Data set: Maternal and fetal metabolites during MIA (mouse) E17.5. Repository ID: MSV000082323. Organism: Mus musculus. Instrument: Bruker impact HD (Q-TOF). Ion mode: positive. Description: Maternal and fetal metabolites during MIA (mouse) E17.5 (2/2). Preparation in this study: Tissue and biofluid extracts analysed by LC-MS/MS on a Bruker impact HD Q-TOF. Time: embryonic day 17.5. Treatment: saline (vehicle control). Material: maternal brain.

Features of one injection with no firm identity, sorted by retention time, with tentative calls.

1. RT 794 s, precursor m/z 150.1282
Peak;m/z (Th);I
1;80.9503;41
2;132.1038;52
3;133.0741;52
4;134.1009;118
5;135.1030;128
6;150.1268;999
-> Composition C10H16N+; not identified further.

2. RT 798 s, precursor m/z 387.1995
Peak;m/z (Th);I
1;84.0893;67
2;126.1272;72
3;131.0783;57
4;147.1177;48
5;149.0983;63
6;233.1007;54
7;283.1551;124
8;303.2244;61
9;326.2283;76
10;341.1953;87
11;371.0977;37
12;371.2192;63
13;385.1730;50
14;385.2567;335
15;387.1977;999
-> Low-mass fragments fit 147.1177 C11H15+, 126.1272 C8H16N+.

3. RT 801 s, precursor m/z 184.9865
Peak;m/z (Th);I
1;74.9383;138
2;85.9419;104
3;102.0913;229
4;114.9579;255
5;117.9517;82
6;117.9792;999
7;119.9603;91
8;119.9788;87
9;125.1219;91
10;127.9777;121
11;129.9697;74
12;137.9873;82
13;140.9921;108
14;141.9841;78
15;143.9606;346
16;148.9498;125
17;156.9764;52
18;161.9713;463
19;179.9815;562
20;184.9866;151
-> Likely inorganic or metal-containing ion. (p = 0.80)

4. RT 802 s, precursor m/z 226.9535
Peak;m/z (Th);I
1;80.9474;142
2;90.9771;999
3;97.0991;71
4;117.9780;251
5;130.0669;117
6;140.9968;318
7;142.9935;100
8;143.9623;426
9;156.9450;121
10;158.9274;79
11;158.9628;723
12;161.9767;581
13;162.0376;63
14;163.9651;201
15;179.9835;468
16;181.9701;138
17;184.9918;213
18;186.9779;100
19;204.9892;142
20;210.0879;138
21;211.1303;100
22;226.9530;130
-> Likely inorganic or metal-containing ion. (p = 0.65)

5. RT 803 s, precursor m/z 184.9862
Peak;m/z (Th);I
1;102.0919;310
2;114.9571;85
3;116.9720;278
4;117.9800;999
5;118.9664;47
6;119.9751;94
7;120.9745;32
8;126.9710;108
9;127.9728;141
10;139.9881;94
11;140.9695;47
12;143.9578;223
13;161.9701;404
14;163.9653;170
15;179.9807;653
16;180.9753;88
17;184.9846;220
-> Likely inorganic or metal-containing ion. (p = 0.80)

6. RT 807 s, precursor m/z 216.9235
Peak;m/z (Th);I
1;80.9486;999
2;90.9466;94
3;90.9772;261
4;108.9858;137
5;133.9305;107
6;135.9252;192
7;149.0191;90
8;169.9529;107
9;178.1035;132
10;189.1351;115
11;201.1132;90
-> Likely inorganic or metal-containing ion. (p = 0.65)

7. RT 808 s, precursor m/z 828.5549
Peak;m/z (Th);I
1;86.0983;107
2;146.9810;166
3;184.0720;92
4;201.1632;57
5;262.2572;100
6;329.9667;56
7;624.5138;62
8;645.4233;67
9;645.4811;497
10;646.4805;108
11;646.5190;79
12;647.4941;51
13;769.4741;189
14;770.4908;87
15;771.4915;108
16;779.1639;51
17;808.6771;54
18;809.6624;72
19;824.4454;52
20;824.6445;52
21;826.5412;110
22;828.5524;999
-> C46H80NNaO8P+; most likely C46H80NO8P as [M+Na]+. No structure assigned.

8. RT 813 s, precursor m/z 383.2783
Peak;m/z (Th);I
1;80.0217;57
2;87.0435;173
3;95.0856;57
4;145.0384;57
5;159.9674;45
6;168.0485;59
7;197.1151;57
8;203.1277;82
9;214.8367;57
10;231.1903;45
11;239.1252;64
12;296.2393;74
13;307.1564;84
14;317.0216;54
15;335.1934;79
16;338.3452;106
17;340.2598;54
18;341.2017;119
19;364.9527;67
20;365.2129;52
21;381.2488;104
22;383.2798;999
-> Low-mass fragments fit 95.0856 C7H11+, 87.0435 C4H7O2+.
